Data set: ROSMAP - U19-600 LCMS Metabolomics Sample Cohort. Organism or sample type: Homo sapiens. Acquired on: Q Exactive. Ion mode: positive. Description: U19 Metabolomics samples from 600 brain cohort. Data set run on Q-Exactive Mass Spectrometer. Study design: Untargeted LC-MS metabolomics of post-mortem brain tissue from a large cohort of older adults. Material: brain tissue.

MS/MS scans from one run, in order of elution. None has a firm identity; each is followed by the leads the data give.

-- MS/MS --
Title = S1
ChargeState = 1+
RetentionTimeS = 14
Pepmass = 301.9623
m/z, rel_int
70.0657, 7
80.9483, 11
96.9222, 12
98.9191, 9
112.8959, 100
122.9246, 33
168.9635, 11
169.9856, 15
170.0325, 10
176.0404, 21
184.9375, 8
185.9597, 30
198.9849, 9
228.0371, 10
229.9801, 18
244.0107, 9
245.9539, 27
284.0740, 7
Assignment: No formula scored well. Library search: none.

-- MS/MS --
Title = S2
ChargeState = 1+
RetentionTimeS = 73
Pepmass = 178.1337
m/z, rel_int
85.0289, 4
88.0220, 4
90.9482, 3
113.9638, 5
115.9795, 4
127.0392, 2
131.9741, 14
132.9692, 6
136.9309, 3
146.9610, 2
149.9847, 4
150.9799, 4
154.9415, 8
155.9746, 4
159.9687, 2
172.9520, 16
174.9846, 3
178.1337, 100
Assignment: No formula scored well. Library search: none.

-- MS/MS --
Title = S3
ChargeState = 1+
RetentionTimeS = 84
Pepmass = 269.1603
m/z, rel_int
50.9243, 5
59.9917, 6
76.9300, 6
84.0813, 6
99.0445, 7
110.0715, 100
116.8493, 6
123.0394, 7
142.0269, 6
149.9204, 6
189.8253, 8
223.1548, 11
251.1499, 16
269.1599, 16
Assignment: Mass differences fit H2O to 251.1499, CH2O2 to 223.1548. Tentatively Histidinyl-Isoleucine, CCC(C)C(NC(=O)C(N)Cc1c[nH]cn1)C(=O)O or a related isomer (C12H20N4O3, [M+H]+).
Ranked candidates for C12H20N4O3 [M+H]+: Histidinyl-Leucine, CC(C)CC(NC(=O)C(N)Cc1c[nH]cn1)C(=O)O: 30% | Histidinyl-Isoleucine, CCC(C)C(NC(=O)C(N)Cc1c[nH]cn1)C(=O)O: 19% | other: 51%

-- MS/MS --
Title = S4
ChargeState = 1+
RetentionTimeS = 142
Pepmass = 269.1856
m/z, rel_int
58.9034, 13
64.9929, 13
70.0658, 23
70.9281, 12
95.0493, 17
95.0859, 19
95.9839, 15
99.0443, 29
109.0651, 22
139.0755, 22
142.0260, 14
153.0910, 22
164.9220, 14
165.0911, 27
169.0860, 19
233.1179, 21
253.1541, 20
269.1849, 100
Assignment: Ion formula probably C14H25N2O3+. A better scan would help confirm this.

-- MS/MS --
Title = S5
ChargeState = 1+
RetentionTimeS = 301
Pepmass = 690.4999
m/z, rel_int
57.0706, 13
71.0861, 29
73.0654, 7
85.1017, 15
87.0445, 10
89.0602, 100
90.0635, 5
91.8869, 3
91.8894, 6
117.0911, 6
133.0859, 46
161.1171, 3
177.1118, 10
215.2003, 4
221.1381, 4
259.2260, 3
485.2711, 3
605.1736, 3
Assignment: Tentatively CCCCCCCCCOCCOCCOCCOCCOCCOCCOCCOCCOCCOCCOCCOCCO (C33H68O13, [M+NH4]+).
Ranked candidates for C33H68O13 [M+NH4]+: CCCCCCCCCOCCOCCOCCOCCOCCOCCOCCOCCOCCOCCOCCOCCO: 52% | other: 48%

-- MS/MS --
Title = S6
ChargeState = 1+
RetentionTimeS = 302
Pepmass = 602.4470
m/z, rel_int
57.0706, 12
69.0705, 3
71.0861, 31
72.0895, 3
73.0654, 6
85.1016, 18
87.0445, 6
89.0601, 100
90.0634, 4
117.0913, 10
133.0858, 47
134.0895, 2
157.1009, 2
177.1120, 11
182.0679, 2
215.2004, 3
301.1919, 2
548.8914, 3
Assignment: Tentatively CCCCCCCCCOCCOCCOCCOCCOCCOCCOCCOCCOCCOCCO (C29H60O11, [M+NH4]+).
Ranked candidates for C29H60O11 [M+NH4]+: CCCCCCCCCOCCOCCOCCOCCOCCOCCOCCOCCOCCOCCO: 59% | other: 41%

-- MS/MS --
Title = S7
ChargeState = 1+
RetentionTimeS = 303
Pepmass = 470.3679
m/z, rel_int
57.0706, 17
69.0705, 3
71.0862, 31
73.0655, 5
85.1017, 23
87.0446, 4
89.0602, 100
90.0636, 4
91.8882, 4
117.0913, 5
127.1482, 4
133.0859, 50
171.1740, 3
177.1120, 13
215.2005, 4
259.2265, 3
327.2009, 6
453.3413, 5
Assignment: Tentatively CCCCCCCCCOCCOCCOCCOCCOCCOCCOCCO or a related isomer (C23H48O8, [M+NH4]+). Class: Organooxygen compounds.
Ranked candidates for C23H48O8 [M+NH4]+: CCCCCCCCCOCCOCCOCCOCCOCCOCCOCCO: 41% | CCC(C)CCCCCOCCOCCOCCOCCOCCOCCOCCO (in silico): 3% | CC(C)CCCCCCOCCOCCOCCOCCOCCOCCOCCO (in silico): 3% | other: 53%

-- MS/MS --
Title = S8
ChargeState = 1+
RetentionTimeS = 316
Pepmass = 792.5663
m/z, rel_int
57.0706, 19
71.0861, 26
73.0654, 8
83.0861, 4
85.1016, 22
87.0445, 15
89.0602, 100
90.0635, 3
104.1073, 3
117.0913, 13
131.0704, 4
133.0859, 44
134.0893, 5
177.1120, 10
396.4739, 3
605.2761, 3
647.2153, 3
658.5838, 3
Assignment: Tentatively CCCCCCCCCCOCCOCCOCCOCCOCCOCCOCCOCCOCCOCCOCCOCCOCCOCCO or a related isomer (C38H78O15, [M+NH4]+).
Ranked candidates for C38H78O15 [M+NH4]+: CCCCCCCCCCOCCOCCOCCOCCOCCOCCOCCOCCOCCOCCOCCOCCOCCOCCO: 70% | other: 30%

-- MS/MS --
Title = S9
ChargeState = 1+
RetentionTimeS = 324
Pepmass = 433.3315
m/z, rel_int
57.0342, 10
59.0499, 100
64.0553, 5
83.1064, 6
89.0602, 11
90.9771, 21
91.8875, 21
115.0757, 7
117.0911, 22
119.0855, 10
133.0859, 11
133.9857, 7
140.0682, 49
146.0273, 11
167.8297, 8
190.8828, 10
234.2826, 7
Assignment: Low-mass fragments fit 133.0859 C6H13O3+, 117.0911 C6H13O2+, 89.0602 C4H9O2+. No formula scored well. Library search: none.

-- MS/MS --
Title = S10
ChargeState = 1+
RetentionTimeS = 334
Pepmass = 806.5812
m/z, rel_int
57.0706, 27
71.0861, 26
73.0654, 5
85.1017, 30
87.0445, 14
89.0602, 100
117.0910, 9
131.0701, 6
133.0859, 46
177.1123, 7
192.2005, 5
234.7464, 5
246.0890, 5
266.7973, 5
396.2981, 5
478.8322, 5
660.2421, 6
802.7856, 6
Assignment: Tentatively CCCCCCCCCCCOCCOCCOCCOCCOCCOCCOCCOCCOCCOCCOCCOCCOCCOCCO or a related isomer (C39H80O15, [M+NH4]+).
Ranked candidates for C39H80O15 [M+NH4]+: CCCCCCCCCCCOCCOCCOCCOCCOCCOCCOCCOCCOCCOCCOCCOCCOCCOCCO: 38% | other: 62%

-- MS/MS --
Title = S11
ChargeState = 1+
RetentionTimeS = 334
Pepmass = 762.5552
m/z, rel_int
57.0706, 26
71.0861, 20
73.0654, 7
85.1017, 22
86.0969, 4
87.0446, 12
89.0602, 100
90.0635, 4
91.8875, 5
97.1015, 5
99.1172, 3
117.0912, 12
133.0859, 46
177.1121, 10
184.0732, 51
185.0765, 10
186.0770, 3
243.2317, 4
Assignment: Low-mass fragments fit 133.0859 C6H13O3+, 89.0602 C4H9O2+, 85.1017 C6H13+. No formula scored well. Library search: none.

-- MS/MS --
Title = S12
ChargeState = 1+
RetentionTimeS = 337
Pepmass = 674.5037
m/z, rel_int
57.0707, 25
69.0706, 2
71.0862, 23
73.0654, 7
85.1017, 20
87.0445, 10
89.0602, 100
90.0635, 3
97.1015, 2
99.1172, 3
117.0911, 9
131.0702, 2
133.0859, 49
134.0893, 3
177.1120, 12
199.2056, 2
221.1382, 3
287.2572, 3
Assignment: Tentatively CCCCCCCCCCCOCCOCCOCCOCCOCCOCCOCCOCCOCCOCCOCCO or a related isomer (C33H68O12, [M+NH4]+). Class: Organooxygen compounds.
Ranked candidates for C33H68O12 [M+NH4]+: CCCCCCCCCCCOCCOCCOCCOCCOCCOCCOCCOCCOCCOCCOCCO: 66% | other: 34%
